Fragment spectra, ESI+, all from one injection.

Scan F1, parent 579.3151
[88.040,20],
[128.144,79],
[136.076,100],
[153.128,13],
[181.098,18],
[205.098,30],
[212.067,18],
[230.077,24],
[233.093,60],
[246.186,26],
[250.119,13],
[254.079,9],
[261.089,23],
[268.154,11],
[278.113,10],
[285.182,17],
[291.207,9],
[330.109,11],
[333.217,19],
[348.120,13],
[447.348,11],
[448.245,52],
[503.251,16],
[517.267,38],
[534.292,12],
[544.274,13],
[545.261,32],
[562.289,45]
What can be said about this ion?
Fragments with one fitting formula: 153.128 C10H17O+, 136.076 C8H10NO+, 128.144 C8H18N+, 88.040 C3H6NO2+. Eluted at 7.1 min.

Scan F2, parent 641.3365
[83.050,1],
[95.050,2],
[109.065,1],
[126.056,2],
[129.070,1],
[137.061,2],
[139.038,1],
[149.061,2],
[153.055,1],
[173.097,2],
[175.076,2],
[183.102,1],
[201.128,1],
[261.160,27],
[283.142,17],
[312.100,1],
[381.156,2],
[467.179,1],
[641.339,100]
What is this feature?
Fragments with one fitting formula: 153.055 C8H9O3+, 109.065 C7H9O+, 95.050 C6H7O+. Eluted at 5.3 min.

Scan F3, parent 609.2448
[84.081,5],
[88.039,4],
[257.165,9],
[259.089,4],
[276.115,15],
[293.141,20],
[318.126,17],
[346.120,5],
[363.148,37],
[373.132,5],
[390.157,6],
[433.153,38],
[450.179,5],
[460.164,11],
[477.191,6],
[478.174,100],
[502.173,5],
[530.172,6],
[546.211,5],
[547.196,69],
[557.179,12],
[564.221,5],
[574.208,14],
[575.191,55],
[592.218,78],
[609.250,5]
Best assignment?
Fragments with one fitting formula: 84.081 C5H10N+. Eluted at 6.8 min.

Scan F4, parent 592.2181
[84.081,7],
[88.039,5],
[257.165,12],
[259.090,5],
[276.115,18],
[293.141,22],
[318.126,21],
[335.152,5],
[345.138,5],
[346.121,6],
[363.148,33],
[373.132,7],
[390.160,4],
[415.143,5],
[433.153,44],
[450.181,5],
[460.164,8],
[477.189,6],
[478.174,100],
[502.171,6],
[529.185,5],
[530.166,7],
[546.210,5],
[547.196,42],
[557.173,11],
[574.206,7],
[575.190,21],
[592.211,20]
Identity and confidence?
Fragments with one fitting formula: 84.081 C5H10N+. Eluted at 6.8 min.

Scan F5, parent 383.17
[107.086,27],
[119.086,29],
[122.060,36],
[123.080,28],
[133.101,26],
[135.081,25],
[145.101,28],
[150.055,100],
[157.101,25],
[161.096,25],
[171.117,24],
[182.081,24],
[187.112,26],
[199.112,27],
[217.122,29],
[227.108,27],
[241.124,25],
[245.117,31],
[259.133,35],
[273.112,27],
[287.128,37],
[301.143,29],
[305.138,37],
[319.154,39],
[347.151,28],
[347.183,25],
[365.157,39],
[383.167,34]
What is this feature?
Fragments with one fitting formula: 171.117 C13H15+, 157.101 C12H13+, 145.101 C11H13+, 135.081 C9H11O+, 133.101 C10H13+, 123.080 C8H11O+, 122.060 C7H8NO+, 119.086 C9H11+, 107.086 C8H11+. Eluted at 6.2 min.

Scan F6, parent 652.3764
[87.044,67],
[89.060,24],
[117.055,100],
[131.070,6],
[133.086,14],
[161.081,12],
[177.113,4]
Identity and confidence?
Fragments with one fitting formula: 161.081 C7H13O4+, 133.086 C6H13O3+, 131.070 C6H11O3+, 117.055 C5H9O3+, 89.060 C4H9O2+, 87.044 C4H7O2+. Eluted at 5.0 min.

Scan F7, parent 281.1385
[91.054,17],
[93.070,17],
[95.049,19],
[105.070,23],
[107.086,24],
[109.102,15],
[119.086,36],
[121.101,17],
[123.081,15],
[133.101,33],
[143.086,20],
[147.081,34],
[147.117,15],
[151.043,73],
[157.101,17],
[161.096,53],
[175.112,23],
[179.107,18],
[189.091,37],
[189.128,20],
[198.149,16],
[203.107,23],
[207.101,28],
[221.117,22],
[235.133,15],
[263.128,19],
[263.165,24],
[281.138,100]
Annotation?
Fragments with one fitting formula: 157.101 C12H13+, 147.117 C11H15+, 143.086 C11H11+, 133.101 C10H13+, 123.081 C8H11O+, 121.101 C9H13+, 119.086 C9H11+, 109.102 C8H13+, 107.086 C8H11+, 105.070 C8H9+, 95.049 C6H7O+, 93.070 C7H9+, 91.054 C7H7+. Eluted at 7.6 min.

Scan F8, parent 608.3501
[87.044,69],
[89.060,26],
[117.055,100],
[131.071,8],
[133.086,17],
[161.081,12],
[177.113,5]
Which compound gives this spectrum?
Fragments with one fitting formula: 161.081 C7H13O4+, 133.086 C6H13O3+, 131.071 C6H11O3+, 117.055 C5H9O3+, 89.060 C4H9O2+, 87.044 C4H7O2+. Eluted at 4.8 min.

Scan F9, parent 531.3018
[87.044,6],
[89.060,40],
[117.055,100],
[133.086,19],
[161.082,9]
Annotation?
Fragments with one fitting formula: 133.086 C6H13O3+, 117.055 C5H9O3+, 89.060 C4H9O2+, 87.044 C4H7O2+. Eluted at 4.9 min.

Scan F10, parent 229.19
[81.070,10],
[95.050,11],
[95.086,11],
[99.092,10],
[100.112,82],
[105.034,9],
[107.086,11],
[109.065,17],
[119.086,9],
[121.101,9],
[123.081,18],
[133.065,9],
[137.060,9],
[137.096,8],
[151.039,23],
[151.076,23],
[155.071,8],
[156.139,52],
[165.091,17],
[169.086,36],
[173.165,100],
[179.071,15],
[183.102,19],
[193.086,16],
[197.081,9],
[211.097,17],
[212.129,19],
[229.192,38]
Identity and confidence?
Fragments with one fitting formula: 173.165 C9H21N2O+, 156.139 C9H18NO+, 100.112 C6H14N+, 99.092 C5H11N2+, 95.086 C7H11+, 81.070 C6H9+. Eluted at 4.2 min.

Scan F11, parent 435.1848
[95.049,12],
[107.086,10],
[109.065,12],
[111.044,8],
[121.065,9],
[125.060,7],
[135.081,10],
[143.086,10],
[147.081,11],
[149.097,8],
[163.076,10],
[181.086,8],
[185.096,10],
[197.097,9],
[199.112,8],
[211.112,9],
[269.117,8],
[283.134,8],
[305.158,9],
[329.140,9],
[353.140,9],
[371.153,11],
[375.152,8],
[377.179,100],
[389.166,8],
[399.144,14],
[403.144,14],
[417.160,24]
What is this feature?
Fragments with one fitting formula: 149.097 C10H13O+, 143.086 C11H11+, 135.081 C9H11O+, 125.060 C7H9O2+, 121.065 C8H9O+, 111.044 C6H7O2+, 109.065 C7H9O+, 107.086 C8H11+, 95.049 C6H7O+. Eluted at 4.5 min.

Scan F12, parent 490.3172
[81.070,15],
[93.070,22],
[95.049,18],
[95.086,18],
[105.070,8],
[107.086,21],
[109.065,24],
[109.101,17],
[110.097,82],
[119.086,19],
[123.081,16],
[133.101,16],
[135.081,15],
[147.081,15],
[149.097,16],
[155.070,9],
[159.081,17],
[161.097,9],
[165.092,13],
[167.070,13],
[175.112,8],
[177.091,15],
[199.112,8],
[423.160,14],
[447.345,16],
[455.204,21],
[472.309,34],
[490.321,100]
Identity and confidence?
Fragments with one fitting formula: 165.092 C10H13O2+, 155.070 C8H11O3+, 149.097 C10H13O+, 135.081 C9H11O+, 133.101 C10H13+, 123.081 C8H11O+, 119.086 C9H11+, 110.097 C7H12N+, 109.101 C8H13+, 109.065 C7H9O+, 107.086 C8H11+, 105.070 C8H9+, 95.086 C7H11+, 95.049 C6H7O+, 93.070 C7H9+, 81.070 C6H9+. Eluted at 7.1 min.

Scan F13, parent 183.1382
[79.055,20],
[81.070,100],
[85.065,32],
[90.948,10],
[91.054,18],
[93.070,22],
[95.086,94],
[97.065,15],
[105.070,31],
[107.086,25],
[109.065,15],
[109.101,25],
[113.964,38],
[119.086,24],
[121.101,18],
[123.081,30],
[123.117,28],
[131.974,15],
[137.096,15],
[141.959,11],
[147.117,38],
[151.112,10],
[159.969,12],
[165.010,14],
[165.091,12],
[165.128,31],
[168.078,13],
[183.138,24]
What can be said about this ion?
Fragments with one fitting formula: 165.128 C11H17O+, 151.112 C10H15O+, 137.096 C9H13O+, 123.117 C9H15+, 123.081 C8H11O+, 121.101 C9H13+, 109.101 C8H13+, 109.065 C7H9O+, 107.086 C8H11+, 97.065 C6H9O+, 95.086 C7H11+, 93.070 C7H9+, 85.065 C5H9O+, 81.070 C6H9+, 79.055 C6H7+. Eluted at 7.7 min.

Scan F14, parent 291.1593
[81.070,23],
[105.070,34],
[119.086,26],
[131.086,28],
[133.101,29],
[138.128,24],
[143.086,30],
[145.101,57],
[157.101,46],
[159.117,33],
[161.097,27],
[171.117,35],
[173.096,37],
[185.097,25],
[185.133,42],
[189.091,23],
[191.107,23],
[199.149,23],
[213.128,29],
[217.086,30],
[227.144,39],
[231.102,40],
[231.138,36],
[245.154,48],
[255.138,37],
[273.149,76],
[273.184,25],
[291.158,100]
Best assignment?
Fragments with one fitting formula: 171.117 C13H15+, 159.117 C12H15+, 157.101 C12H13+, 145.101 C11H13+, 143.086 C11H11+, 138.128 C9H16N+, 133.101 C10H13+, 131.086 C10H11+, 119.086 C9H11+, 105.070 C8H9+, 81.070 C6H9+. Eluted at 7.2 min.

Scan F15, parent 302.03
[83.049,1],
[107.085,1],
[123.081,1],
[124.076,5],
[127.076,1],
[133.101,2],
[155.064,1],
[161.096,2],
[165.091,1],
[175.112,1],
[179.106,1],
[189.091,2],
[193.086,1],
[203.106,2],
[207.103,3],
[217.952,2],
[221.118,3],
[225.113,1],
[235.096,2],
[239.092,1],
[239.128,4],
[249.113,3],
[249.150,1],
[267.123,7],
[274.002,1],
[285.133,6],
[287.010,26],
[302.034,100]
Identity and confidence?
Fragments with one fitting formula: 83.049 C5H7O+. Eluted at 4.8 min.

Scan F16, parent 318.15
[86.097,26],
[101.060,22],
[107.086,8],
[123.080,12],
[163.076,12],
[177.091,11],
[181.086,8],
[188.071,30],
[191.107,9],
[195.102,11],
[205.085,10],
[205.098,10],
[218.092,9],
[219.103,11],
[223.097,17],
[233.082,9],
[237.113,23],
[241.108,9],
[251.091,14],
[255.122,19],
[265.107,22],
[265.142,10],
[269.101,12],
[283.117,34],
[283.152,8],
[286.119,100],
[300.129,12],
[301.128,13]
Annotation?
Fragments with one fitting formula: 123.080 C8H11O+, 107.086 C8H11+, 101.060 C5H9O2+, 86.097 C5H12N+. Eluted at 4.5 min.

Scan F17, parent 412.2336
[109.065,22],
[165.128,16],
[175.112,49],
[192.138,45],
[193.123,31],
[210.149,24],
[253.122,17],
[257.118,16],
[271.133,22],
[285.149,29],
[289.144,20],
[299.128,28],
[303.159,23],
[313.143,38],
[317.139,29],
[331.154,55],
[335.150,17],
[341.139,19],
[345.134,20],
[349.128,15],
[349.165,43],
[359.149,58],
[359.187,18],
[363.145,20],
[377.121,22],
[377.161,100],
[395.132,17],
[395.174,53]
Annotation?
Fragments with one fitting formula: 165.128 C11H17O+, 109.065 C7H9O+. Eluted at 5.6 min.

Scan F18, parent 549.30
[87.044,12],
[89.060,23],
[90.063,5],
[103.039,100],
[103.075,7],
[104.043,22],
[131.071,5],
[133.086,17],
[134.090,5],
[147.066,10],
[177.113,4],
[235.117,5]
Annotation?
Fragments with one fitting formula: 147.066 C6H11O4+, 133.086 C6H13O3+, 103.075 C5H11O2+, 103.039 C4H7O3+, 89.060 C4H9O2+, 87.044 C4H7O2+. Eluted at 4.4 min.

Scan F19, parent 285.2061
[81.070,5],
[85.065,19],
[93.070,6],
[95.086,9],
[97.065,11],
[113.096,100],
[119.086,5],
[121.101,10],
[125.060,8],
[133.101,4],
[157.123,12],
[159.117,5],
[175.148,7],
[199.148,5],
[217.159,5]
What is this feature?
Fragments with one fitting formula: 157.123 C9H17O2+, 125.060 C7H9O2+, 121.101 C9H13+, 113.096 C7H13O+, 97.065 C6H9O+, 95.086 C7H11+, 93.070 C7H9+, 85.065 C5H9O+, 81.070 C6H9+. Eluted at 7.6 min.

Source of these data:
Source given for the study: environmental samples
MS platform: Q Exactive
Run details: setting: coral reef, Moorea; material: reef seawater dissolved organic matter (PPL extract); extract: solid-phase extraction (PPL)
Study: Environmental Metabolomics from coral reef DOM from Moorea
